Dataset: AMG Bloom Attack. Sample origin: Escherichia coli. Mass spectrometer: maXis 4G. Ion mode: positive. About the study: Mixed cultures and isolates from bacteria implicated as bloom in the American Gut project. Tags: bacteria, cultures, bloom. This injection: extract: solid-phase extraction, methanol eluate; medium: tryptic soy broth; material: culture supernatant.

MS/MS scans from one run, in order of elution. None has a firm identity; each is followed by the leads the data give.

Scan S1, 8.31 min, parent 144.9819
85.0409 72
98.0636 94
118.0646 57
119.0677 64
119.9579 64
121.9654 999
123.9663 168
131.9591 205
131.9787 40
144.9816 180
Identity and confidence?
Reads as inorganic or metal-containing ion.

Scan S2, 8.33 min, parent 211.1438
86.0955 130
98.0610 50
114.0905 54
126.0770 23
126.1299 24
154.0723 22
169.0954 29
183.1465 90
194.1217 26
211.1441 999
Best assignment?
Tentatively Cyclo(proline-leucine), CC(C)CC1NC(=O)C2CCCN2C1=O or a related isomer (C11H18N2O2, [M+H]+).

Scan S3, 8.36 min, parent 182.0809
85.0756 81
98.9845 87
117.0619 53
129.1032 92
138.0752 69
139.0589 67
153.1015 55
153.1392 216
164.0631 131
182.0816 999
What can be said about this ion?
Tentative composition C9H12NO3+. A better scan would help confirm this.

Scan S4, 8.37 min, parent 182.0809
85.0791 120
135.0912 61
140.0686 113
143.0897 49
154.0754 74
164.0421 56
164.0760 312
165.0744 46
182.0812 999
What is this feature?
Tentative composition C9H12NO3+. A better scan would help confirm this.

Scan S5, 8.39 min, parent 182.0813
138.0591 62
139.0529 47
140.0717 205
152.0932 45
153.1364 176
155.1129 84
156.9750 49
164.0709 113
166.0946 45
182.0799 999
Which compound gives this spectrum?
C9H12NO3+; most likely C9H11NO3 as [M+H]+. No structure assigned.

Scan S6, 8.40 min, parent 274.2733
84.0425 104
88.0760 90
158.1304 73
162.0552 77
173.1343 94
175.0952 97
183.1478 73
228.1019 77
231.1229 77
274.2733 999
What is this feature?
Ion formula C16H36NO2+; adduct and structure open. A better scan would help confirm this.

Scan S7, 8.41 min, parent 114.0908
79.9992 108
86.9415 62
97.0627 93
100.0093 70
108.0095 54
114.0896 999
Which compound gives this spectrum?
Tentative composition C6H12NO+. Possibly formed in the source.

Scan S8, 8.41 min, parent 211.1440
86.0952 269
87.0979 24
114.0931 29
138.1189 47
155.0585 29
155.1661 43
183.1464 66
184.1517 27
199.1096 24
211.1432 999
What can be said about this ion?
C11H19N2O2+; most likely C11H18N2O2 as [M+H]+. No structure assigned.
Possible structures for C11H18N2O2 [M+H]+ (probability): Cyclo(proline-leucine), CC(C)CC1NC(=O)C2CCCN2C1=O, p=0.13 | not listed, p=0.87
Annotated peaks: 86.0952 C5H12N+ | 211.1432 precursor

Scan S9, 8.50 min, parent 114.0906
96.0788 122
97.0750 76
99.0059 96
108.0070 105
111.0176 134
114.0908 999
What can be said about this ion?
Tentative composition C6H12NO+. A better scan would help confirm this.

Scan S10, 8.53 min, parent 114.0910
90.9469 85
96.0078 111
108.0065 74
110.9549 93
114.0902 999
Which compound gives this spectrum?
Ion formula C6H12NO+; adduct and structure open.

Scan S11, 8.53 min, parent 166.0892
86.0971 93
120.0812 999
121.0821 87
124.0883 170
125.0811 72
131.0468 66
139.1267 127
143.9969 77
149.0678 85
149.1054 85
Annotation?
Fragments with one fitting formula: 86.0971 C5H12N+. No confident formula. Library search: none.

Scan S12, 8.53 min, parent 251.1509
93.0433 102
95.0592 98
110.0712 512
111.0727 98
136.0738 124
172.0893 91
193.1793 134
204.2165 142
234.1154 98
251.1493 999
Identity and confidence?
Ion formula C12H19N4O2+; adduct and structure open. A better scan would help confirm this.

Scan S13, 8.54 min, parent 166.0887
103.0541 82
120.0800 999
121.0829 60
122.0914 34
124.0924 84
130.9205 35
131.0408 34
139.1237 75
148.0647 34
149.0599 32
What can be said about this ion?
No confident formula. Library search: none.

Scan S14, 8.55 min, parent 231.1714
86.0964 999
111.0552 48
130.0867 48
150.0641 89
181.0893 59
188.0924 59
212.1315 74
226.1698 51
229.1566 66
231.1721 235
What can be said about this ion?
C11H23N2O3+; most likely C11H22N2O3 as [M+H]+. No structure assigned. Class: Carboxylic acids and derivatives. A better scan would help confirm this.
Annotated peaks: 86.0964 C5H12N+ | 111.0552 C5H7N2O+ | 130.0867 C6H12NO2+

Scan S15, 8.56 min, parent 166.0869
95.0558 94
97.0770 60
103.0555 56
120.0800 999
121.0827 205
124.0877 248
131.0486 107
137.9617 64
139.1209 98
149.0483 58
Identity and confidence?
Neutral losses: H2O + NH3 to 131.0486, CH2O2 to 120.0800. Ranked ion formulas (unconfirmed): C9H12NO2+ (42% of fragment height). The first would be C9H11NO2 as [M+H]+. Under C9H12NO2+: fragments: 131.0486 C9H7O+, 120.0800 C8H10N+. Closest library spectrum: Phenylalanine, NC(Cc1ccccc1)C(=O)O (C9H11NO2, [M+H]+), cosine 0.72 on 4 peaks; too weak to name it.

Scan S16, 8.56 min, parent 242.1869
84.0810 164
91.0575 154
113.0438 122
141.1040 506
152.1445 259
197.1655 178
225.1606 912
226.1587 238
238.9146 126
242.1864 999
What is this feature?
Tentative composition C12H24N3O2+. A better scan would help confirm this.

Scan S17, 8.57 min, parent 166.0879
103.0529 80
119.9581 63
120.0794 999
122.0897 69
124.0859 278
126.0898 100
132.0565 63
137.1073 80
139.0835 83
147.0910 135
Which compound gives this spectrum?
No confident formula. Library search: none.

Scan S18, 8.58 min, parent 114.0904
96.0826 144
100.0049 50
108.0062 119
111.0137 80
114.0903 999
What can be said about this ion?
Ion formula C6H12NO+; adduct and structure open. A better scan would help confirm this.

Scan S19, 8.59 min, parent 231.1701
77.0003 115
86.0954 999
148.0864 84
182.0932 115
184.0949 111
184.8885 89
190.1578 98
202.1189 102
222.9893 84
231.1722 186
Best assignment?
C11H23N2O3+; most likely C11H22N2O3 as [M+H]+. No structure assigned. Class: Carboxylic acids and derivatives. A better scan would help confirm this.
Annotated peaks: 86.0954 C5H12N+

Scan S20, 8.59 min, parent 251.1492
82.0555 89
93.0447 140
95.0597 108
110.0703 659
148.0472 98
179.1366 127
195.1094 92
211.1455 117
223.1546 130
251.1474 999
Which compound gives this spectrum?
C12H19N4O2+; most likely C12H18N4O2 as [M+H]+. No structure assigned. Class: Carboxylic acids and derivatives. A better scan would help confirm this.
Possible structures (probability): Histidinyl-Isoleucine, CCC(C)C(NC(=O)C(N)Cc1c[nH]cn1)C(=O)O as [M+H-H2O]+, p=0.06 | Cyclo(histidyl-leucyl), CC(C)CC1NC(=O)C(Cc2cnc[nH]2)NC1=O as [M+H]+, p=0.05 | not listed, p=0.89
Annotated peaks: 93.0447 C5H5N2+ | 95.0597 C5H7N2+ | 110.0703 C5H8N3+ | 223.1546 C11H19N4O+ | 251.1474 precursor

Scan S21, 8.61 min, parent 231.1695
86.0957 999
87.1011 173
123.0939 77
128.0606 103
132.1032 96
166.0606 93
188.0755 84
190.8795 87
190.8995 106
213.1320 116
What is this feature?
C11H23N2O3+; most likely C11H22N2O3 as [M+H]+. No structure assigned. Class: Carboxylic acids and derivatives.
Annotated peaks: 86.0957 C5H12N+

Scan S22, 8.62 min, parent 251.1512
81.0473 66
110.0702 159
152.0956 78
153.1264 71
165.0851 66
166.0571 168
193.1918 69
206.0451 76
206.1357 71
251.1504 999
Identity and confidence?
Tentative composition C12H19N4O2+. A better scan would help confirm this.

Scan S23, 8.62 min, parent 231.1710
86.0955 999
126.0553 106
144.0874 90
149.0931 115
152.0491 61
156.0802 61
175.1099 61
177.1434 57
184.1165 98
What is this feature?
Tentative composition C11H23N2O3+. Class: Carboxylic acids and derivatives.
Annotated peaks: 86.0955 C5H12N+ | 126.0553 C6H8NO2+

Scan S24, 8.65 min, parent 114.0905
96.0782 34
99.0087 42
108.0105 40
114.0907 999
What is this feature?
Ion formula C6H12NO+; adduct and structure open. A better scan would help confirm this.

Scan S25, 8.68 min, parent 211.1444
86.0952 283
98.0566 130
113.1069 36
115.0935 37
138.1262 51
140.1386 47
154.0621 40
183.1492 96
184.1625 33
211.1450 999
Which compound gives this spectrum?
Neutral losses: CO to 183.1492. Fragments with one fitting formula: 113.1069 C6H13N2+, 86.0952 C5H12N+. No confident formula. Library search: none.

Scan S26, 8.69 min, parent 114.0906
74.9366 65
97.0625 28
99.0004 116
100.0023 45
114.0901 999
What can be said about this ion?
Tentative composition C6H12NO+. A better scan would help confirm this.

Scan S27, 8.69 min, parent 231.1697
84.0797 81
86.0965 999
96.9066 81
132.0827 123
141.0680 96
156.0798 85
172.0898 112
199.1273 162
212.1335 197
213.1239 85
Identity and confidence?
Tentative composition C11H23N2O3+. Class: Carboxylic acids and derivatives.
Annotated peaks: 84.0797 C5H10N+ | 86.0965 C5H12N+

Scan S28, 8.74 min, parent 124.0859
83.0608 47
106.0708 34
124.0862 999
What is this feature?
Tentative composition C6H10N3+. A better scan would help confirm this.
Annotated peaks: 83.0608 C4H7N2+ | 124.0862 precursor

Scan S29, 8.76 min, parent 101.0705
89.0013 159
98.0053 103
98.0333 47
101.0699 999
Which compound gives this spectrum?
Tentative composition C4H9N2O+. A better scan would help confirm this.

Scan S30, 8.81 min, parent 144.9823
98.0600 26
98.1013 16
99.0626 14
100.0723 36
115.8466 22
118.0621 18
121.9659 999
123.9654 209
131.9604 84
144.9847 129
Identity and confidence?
Reads as inorganic or metal-containing ion.
